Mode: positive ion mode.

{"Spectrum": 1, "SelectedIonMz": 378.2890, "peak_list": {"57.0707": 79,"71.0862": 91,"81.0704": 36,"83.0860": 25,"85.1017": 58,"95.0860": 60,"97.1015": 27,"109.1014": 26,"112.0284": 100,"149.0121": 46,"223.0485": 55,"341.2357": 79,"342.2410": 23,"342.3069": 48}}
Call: Low-mass fragments fit 109.1014 C8H13+, 97.1015 C7H13+, 95.0860 C7H11+, 85.1017 C6H13+, 83.0860 C6H11+, 81.0704 C6H9+, 71.0862 C5H11+. No confident formula. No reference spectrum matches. Eluted at 914 s.

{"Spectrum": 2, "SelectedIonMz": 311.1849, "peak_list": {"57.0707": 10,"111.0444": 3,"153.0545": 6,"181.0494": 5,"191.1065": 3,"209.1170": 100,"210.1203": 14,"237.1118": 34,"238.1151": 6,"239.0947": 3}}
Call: Ion C17H27O5+, likely [M+H]+ of C17H26O5; structure open. Estimated probability 0.88. Eluted at 915 s.
Peak assignments: m/z 57.0707 C4H9+; m/z 153.0545 C8H9O3+ loss of C9H18O2; m/z 181.0494 C9H9O4+ loss of C8H18O; m/z 209.1170 C12H17O3+ loss of C5H10O2

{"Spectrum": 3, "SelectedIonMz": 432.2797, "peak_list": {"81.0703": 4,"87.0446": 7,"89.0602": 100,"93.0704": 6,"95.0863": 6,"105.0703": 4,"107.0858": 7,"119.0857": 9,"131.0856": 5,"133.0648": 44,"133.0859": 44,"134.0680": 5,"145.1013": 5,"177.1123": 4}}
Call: Likely Nonaethylene glycol, OCCOCCOCCOCCOCCOCCOCCOCCOCCO (C18H38O10, [M+NH4]+). Likely class: Organooxygen compounds. Estimated probability 0.71. Eluted at 916 s.
Possible structures for C18H38O10 [M+NH4]+ (probability): 0.71 Nonaethylene glycol, OCCOCCOCCOCCOCCOCCOCCOCCOCCO; 0.29 not listed
Peak assignments: m/z 81.0703 C6H9+; m/z 87.0446 C4H7O2+; m/z 89.0602 C4H9O2+ (*CCOCCO); m/z 93.0704 C7H9+; m/z 95.0863 C7H11+; m/z 105.0703 C8H9+; m/z 107.0858 C8H11+; m/z 119.0857 C9H11+; m/z 131.0856 C10H11+; m/z 133.0648 C9H9O+; m/z 133.0859 C6H13O3+ (*CCOCCOCCO); m/z 145.1013 C11H13+; m/z 177.1123 C8H17O4+ (*CCOCCOCCOCCO)

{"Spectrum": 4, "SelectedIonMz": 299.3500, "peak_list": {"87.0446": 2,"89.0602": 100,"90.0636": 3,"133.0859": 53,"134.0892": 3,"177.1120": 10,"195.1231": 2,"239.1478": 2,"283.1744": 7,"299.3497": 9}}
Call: Low-mass fragments fit 89.0602 C4H9O2+. Commonly read as 89.0602 (polyethylene glycol unit), though other structures fit. No confident formula. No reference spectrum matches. Eluted at 921 s.

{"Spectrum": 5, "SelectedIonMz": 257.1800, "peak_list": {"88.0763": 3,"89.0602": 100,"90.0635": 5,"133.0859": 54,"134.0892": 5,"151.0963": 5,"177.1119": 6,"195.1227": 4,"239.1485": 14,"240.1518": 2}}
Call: No confident formula. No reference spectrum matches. Eluted at 925 s.

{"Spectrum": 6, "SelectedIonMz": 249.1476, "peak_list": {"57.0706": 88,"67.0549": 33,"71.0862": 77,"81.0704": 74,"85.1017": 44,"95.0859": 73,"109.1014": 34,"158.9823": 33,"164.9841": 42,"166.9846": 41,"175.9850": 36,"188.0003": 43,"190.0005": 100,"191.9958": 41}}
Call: Ion formula probably C15H21O3+. Much of the strong signal is not assigned to this ion. Eluted at 926 s.

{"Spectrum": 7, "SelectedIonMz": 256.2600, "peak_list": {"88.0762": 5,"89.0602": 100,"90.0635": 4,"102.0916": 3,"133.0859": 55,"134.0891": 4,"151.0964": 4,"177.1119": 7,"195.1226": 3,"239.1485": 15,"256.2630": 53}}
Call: No confident formula. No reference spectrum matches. Eluted at 926 s.

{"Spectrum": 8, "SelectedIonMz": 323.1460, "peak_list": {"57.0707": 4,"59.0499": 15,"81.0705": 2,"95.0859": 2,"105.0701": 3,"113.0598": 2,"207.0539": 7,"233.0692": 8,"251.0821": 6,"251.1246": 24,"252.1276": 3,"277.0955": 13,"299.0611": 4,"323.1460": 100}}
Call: Low-mass fragments fit 113.0598 C6H9O2+, 105.0701 C8H9+, 95.0859 C7H11+, 81.0705 C6H9+, 59.0499 C3H7O+. No confident formula. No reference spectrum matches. Eluted at 933 s.

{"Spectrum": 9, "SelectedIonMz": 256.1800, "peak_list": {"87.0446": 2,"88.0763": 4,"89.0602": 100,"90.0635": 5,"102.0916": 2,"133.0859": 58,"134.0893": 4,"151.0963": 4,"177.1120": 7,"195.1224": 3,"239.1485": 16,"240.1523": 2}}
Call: No confident formula. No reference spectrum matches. Eluted at 934 s.

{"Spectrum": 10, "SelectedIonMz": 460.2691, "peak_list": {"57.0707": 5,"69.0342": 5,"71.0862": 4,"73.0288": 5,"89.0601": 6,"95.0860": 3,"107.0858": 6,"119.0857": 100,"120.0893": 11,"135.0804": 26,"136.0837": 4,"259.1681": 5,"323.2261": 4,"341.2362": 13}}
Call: Low-mass fragments fit 119.0857 C9H11+, 107.0858 C8H11+, 89.0601 C4H9O2+. No confident formula. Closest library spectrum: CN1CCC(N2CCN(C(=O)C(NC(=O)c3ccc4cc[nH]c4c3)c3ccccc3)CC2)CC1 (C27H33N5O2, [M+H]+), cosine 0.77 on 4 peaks; too weak to name it. Eluted at 935 s.

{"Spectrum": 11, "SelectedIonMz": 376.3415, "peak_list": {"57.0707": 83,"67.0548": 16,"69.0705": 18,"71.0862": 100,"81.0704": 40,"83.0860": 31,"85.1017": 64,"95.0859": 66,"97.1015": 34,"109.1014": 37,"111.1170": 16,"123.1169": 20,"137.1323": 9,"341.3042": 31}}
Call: Likely the lipid MG 18:0 (C21H42O4, [M+NH4]+). Estimated probability 0.86. Eluted at 938 s.
Peak assignments: m/z 57.0707 C4H9+; m/z 67.0548 C5H7+; m/z 69.0705 C5H9+; m/z 71.0862 C5H11+; m/z 81.0704 C6H9+; m/z 83.0860 C6H11+; m/z 85.1017 C6H13+; m/z 95.0859 C7H11+; m/z 97.1015 C7H13+; m/z 109.1014 C8H13+; m/z 111.1170 C8H15+; m/z 123.1169 C9H15+; m/z 137.1323 C10H17+

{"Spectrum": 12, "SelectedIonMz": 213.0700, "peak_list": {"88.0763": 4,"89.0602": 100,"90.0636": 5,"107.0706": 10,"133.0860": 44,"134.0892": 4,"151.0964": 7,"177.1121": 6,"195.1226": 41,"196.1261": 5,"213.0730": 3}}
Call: No confident formula. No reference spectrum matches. Eluted at 939 s.

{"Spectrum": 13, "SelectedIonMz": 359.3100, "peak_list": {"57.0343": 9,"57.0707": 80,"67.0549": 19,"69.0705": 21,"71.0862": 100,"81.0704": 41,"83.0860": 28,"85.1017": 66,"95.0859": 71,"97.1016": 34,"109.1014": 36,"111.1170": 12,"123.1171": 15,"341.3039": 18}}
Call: Low-mass fragments fit 123.1171 C9H15+, 111.1170 C8H15+, 109.1014 C8H13+, 97.1016 C7H13+, 95.0859 C7H11+, 85.1017 C6H13+, 83.0860 C6H11+, 81.0704 C6H9+, 71.0862 C5H11+, 69.0705 C5H9+, 67.0549 C5H7+. No confident formula. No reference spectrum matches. Eluted at 940 s.

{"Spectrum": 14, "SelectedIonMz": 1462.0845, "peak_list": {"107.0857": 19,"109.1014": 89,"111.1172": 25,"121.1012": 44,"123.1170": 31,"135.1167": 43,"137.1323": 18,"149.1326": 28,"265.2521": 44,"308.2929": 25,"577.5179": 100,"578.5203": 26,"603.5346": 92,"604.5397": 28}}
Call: Low-mass fragments fit 149.1326 C11H17+, 123.1170 C9H15+, 121.1012 C9H13+, 111.1172 C8H15+, 109.1014 C8H13+, 107.0857 C8H11+. No confident formula. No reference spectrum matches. Eluted at 942 s.

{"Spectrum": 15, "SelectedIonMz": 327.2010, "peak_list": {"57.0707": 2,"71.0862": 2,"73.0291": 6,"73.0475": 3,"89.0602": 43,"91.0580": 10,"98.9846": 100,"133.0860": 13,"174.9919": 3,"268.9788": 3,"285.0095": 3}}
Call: Ion formula C14H31O8+; adduct and structure open. Much of the strong signal is not assigned to this ion. Eluted at 943 s.

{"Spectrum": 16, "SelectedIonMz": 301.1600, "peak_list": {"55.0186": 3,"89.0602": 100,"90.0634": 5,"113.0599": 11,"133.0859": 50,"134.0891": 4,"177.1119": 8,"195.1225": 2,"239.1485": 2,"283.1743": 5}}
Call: Low-mass fragments fit 113.0599 C6H9O2+, 89.0602 C4H9O2+. Commonly read as 89.0602 (polyethylene glycol unit), though other structures fit. Candidate ion formulas, none certain: C10H25N2O8+, score 0.15. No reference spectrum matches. Eluted at 944 s.

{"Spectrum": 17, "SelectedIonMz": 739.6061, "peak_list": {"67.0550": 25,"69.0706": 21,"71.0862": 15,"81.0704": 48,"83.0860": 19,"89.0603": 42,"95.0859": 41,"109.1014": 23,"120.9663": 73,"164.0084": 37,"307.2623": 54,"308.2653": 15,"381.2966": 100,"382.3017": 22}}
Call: Ion formula C42H84NaO8+; adduct and structure open. Estimated probability 0.94. Eluted at 945 s.
Peak assignments: m/z 67.0550 C5H7+; m/z 69.0706 C5H9+; m/z 71.0862 C5H11+; m/z 81.0704 C6H9+; m/z 83.0860 C6H11+; m/z 95.0859 C7H11+; m/z 109.1014 C8H13+; m/z 307.2623 C18H36NaO2+

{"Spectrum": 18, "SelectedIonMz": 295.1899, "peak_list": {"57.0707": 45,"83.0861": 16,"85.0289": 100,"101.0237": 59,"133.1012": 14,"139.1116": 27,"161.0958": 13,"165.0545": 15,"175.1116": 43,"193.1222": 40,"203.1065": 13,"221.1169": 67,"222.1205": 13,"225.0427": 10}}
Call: Ion C17H27O4+, likely [M+H]+ of C17H26O4; structure open. Estimated probability 0.87. Eluted at 945 s.
Peak assignments: m/z 57.0707 C4H9+; m/z 83.0861 C6H11+; m/z 85.0289 C4H5O2+; m/z 101.0237 C4H5O3+ loss of C13H22O; m/z 133.1012 C10H13+ loss of C7H14O4; m/z 139.1116 C9H15O+ loss of C8H12O3; m/z 161.0958 C11H13O+ loss of C6H14O3; m/z 165.0545 C9H9O3+ loss of C8H18O; m/z 175.1116 C12H15O+ loss of C5H12O3; m/z 193.1222 C12H17O2+ loss of C5H10O2

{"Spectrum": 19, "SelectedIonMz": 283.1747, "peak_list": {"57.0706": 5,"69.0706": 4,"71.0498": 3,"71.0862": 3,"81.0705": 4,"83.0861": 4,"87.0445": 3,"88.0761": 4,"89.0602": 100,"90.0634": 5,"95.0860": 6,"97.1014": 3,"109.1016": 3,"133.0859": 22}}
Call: [M+H]+ of C12H26O7; probably Hexaethylene glycol, OCCOCCOCCOCCOCCOCCO or a near isomer. Likely class: Organooxygen compounds. Estimated probability 0.83. Eluted at 946 s.
Possible structures for C12H26O7 [M+H]+ (probability): 0.43 Hexaethylene glycol, OCCOCCOCCOCCOCCOCCO; 0.57 not listed
Peak assignments: m/z 57.0706 C4H9+; m/z 69.0706 C5H9+; m/z 89.0602 C4H9O2+ loss of C8H18O5; m/z 95.0860 C7H11+ loss of C5H16O7; m/z 133.0859 C6H13O3+ loss of C6H14O4

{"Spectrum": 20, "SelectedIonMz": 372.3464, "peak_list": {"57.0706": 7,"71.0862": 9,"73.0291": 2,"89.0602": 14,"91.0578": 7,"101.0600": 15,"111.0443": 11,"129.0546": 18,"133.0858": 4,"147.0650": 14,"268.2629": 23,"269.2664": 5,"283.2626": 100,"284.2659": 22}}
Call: Low-mass fragments fit 129.0546 C6H9O3+, 111.0443 C6H7O2+, 101.0600 C5H9O2+, 89.0602 C4H9O2+, 71.0862 C5H11+, 57.0706 C4H9+. No confident formula. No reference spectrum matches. Eluted at 954 s.

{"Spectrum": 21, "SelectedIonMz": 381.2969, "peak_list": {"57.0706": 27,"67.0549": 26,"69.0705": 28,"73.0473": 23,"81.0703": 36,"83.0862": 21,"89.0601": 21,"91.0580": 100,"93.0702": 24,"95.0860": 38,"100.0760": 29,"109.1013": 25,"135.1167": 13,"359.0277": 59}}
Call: Ion formula C21H42NaO4+; adduct and structure open. Likely class: Glycerolipids. Another ion of the same compound would help confirm this. Estimated probability 0.97. Eluted at 956 s.
Peak assignments: m/z 57.0706 C4H9+; m/z 67.0549 C5H7+; m/z 69.0705 C5H9+; m/z 81.0703 C6H9+; m/z 83.0862 C6H11+; m/z 93.0702 C7H9+; m/z 95.0860 C7H11+; m/z 109.1013 C8H13+; m/z 135.1167 C10H15+

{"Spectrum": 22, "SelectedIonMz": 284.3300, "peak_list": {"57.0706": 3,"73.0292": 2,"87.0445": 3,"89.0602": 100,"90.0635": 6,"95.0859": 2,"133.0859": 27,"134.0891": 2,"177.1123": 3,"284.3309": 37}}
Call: No confident formula. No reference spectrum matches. Eluted at 956 s.

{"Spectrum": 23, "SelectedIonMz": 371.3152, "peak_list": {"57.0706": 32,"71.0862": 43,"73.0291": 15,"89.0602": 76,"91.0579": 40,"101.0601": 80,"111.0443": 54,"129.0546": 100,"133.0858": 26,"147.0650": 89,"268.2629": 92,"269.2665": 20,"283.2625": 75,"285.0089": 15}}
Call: Likely Di(2-ethylhexyl) adipate, CCCCC(CC)COC(=O)CCCCC(=O)OCC(CC)CCCC (C22H42O4, [M+H]+). Likely class: Fatty Acyls. Estimated probability 0.79. Eluted at 960 s.
Possible structures for C22H42O4 [M+H]+ (probability): 0.79 Di(2-ethylhexyl) adipate, CCCCC(CC)COC(=O)CCCCC(=O)OCC(CC)CCCC; 0.05 Dioctyl adipate, CCCCCCCCOC(=O)CCCCC(=O)OCCCCCCCC; 0.16 not listed
Peak assignments: m/z 57.0706 C4H9+ (*CCCC); m/z 71.0862 C5H11+; m/z 73.0291 C3H5O2+; m/z 101.0601 C5H9O2+; m/z 111.0443 C6H7O2+; m/z 129.0546 C6H9O3+; m/z 147.0650 C6H11O4+

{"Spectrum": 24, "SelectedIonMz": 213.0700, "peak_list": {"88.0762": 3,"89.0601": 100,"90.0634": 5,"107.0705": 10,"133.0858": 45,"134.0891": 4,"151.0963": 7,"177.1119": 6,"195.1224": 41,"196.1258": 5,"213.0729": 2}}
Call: No confident formula. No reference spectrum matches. Eluted at 961 s.

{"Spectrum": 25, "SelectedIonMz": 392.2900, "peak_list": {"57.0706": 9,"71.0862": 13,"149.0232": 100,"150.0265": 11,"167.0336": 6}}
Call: Low-mass fragments fit 71.0862 C5H11+, 57.0706 C4H9+. No confident formula. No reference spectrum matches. Eluted at 962 s.

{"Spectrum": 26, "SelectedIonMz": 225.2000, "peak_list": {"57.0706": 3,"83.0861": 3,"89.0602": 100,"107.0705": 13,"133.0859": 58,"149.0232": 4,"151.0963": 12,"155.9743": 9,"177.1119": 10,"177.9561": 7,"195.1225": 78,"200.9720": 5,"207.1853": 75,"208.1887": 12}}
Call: No confident formula. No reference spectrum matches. Eluted at 962 s.

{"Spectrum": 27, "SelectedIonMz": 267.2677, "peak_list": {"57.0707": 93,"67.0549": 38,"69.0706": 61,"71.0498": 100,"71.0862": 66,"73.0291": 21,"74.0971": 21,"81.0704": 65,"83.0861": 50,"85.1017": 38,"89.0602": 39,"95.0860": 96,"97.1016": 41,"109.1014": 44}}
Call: Ion C18H35O+, likely [M+H]+ of C18H34O; structure open. Estimated probability 0.81. Eluted at 963 s.
Peak assignments: m/z 57.0707 C4H9+; m/z 67.0549 C5H7+; m/z 69.0706 C5H9+ loss of C13H26O; m/z 71.0498 C4H7O+ loss of C14H28; m/z 71.0862 C5H11+ loss of C13H24O; m/z 81.0704 C6H9+ loss of C12H26O; m/z 83.0861 C6H11+ loss of C12H24O; m/z 85.1017 C6H13+ loss of C12H22O; m/z 95.0860 C7H11+ loss of C11H24O; m/z 97.1016 C7H13+ loss of C11H22O; m/z 109.1014 C8H13+ loss of C10H22O

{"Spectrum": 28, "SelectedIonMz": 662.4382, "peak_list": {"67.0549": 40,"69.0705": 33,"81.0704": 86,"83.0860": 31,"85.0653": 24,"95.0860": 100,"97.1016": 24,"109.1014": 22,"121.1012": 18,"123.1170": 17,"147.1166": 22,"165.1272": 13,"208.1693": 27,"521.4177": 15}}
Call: Ion formula probably C34H65NO9P+. Estimated probability 0.71. Eluted at 965 s.
Peak assignments: m/z 67.0549 C5H7+; m/z 69.0705 C5H9+; m/z 81.0704 C6H9+; m/z 83.0860 C6H11+; m/z 85.0653 C5H9O+; m/z 95.0860 C7H11+; m/z 97.1016 C7H13+; m/z 109.1014 C8H13+; m/z 121.1012 C9H13+; m/z 123.1170 C9H15+; m/z 147.1166 C11H15+; m/z 165.1272 C11H17O+

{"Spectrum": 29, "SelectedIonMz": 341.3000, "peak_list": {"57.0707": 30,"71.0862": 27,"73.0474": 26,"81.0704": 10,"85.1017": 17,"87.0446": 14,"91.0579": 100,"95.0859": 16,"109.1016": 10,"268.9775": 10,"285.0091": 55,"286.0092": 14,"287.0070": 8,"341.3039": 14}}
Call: Low-mass fragments fit 109.1016 C8H13+, 95.0859 C7H11+, 87.0446 C4H7O2+, 85.1017 C6H13+, 81.0704 C6H9+, 71.0862 C5H11+. No confident formula. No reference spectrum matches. Eluted at 965 s.

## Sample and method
Sample origin: Theonella swinhoei
Instrument: Q Exactive
Preparation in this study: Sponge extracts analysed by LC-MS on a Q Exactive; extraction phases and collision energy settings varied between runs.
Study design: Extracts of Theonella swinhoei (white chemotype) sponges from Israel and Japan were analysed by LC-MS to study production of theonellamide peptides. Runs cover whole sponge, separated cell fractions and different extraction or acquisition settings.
Study: Theonella swinhoei (white chemotype)
